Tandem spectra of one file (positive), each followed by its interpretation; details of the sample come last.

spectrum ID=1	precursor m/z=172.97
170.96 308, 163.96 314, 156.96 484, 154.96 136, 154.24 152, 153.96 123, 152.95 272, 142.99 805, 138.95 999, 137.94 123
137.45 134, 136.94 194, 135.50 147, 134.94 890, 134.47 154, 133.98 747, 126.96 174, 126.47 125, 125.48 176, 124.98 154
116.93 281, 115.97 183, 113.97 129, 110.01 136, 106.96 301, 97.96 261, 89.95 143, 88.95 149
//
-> Likely inorganic or metal-containing ion. This scan alone may not settle the call. Confidence 0.75. Retention time: 75 s.

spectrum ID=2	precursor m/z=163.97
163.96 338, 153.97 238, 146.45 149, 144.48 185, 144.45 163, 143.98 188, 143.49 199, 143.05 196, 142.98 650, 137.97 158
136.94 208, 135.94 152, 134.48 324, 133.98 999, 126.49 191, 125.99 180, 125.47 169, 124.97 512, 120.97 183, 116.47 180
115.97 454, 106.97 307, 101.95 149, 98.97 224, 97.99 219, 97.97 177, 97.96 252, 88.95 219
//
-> Likely inorganic or metal-containing ion. This scan alone may not settle the call. Confidence 0.70. Retention time: 75 s.

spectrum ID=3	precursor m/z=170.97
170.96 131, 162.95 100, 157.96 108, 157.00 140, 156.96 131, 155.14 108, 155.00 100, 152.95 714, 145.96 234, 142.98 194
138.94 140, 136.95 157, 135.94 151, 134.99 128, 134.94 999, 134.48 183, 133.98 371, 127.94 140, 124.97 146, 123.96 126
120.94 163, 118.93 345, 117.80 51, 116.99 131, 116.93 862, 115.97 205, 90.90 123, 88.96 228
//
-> Likely inorganic or metal-containing ion. This scan alone may not settle the call. Confidence 0.69. Retention time: 79 s.

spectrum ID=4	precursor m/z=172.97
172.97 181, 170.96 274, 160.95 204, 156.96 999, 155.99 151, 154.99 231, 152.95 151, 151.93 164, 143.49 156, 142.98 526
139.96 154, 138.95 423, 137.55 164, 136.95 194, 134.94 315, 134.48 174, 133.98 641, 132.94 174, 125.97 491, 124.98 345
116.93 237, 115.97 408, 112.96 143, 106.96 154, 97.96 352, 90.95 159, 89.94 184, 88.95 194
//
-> Likely inorganic or metal-containing ion. This scan alone may not settle the call. Confidence 0.77. Retention time: 107 s.

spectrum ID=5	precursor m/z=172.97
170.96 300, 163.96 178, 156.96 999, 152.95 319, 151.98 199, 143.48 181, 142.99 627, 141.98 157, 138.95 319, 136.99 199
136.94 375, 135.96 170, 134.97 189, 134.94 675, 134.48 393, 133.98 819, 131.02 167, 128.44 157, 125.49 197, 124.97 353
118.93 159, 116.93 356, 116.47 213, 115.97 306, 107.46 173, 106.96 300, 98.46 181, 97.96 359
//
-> Likely inorganic or metal-containing ion. This scan alone may not settle the call. Confidence 0.78. Retention time: 112 s.

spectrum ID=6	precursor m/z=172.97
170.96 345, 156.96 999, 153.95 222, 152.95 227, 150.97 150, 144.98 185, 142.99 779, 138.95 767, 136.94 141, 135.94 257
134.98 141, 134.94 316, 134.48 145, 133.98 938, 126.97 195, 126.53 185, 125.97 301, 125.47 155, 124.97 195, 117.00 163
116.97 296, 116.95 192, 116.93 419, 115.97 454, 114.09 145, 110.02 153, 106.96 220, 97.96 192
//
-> Likely inorganic or metal-containing ion. This scan alone may not settle the call. Confidence 0.78. Retention time: 114 s.

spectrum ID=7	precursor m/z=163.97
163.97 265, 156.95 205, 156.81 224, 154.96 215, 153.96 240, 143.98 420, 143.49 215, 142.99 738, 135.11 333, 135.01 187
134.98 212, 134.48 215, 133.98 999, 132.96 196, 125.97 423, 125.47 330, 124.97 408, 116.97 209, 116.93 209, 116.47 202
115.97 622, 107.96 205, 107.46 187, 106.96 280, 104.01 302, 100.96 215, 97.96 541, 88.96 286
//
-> Likely inorganic or metal-containing ion. This scan alone may not settle the call. Confidence 0.60. Retention time: 115 s.

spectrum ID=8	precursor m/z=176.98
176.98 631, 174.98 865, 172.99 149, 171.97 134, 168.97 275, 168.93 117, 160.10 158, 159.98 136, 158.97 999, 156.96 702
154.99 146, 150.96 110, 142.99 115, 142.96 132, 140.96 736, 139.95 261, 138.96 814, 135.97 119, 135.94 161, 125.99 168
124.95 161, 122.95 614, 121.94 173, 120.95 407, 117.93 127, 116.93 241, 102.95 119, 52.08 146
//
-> Likely inorganic or metal-containing ion. This scan alone may not settle the call. Confidence 0.60. Retention time: 122 s.

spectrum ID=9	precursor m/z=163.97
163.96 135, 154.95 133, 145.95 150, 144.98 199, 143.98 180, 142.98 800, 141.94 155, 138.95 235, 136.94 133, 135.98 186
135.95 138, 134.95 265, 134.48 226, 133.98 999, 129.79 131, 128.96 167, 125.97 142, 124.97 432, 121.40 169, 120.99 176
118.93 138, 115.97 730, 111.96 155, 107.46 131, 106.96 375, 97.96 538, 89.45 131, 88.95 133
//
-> Likely inorganic or metal-containing ion. This scan alone may not settle the call. Confidence 0.71. Retention time: 126 s.

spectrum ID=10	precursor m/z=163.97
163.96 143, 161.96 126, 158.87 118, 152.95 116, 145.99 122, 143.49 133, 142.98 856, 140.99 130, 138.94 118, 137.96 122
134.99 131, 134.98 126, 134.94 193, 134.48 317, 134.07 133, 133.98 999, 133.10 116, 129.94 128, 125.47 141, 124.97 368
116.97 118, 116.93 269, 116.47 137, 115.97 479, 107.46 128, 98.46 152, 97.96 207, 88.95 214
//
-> Likely inorganic or metal-containing ion. This scan alone may not settle the call. Confidence 0.66. Retention time: 138 s.

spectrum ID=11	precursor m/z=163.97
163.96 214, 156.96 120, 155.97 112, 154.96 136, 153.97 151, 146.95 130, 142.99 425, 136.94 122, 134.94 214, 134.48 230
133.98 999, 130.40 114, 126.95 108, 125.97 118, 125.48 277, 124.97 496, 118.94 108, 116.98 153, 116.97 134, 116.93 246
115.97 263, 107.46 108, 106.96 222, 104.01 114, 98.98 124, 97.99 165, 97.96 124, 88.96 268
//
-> Likely inorganic or metal-containing ion. This scan alone may not settle the call. Confidence 0.71. Retention time: 141 s.

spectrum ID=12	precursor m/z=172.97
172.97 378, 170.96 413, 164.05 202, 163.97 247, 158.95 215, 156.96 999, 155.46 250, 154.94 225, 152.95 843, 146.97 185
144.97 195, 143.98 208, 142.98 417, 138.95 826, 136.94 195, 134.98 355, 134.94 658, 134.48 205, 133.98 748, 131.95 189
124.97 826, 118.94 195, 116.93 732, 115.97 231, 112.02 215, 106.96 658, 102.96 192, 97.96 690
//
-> Likely inorganic or metal-containing ion. This scan alone may not settle the call. Confidence 0.78. Retention time: 143 s.

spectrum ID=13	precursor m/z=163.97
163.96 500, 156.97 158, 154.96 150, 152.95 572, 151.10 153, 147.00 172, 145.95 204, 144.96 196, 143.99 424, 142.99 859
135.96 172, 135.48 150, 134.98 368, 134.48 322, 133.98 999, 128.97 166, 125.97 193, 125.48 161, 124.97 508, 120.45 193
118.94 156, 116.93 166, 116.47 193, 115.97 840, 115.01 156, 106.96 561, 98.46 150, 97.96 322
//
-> Likely inorganic or metal-containing ion. This scan alone may not settle the call. Confidence 0.59. Retention time: 145 s.

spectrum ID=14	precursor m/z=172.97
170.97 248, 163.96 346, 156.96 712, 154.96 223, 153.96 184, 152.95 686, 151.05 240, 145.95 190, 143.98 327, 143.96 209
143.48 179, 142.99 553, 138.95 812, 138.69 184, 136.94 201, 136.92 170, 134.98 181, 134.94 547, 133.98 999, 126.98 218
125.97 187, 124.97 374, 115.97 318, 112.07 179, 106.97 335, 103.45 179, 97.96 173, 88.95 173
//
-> Likely inorganic or metal-containing ion. This scan alone may not settle the call. Confidence 0.78. Retention time: 146 s.

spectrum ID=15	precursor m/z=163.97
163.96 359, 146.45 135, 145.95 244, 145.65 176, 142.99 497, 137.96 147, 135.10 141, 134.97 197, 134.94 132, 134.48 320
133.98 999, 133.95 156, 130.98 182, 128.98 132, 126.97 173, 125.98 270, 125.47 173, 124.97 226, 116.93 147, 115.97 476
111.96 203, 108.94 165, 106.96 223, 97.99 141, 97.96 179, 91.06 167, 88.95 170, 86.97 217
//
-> Likely inorganic or metal-containing ion. This scan alone may not settle the call. Confidence 0.63. Retention time: 163 s.

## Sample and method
Sample origin: Acropora yongei
Acquired on: maXis
Material: coral tissue extract
Method: C18 UPLC, positive ESI, maXis Q-TOF
Extract: 70% methanol
Dataset: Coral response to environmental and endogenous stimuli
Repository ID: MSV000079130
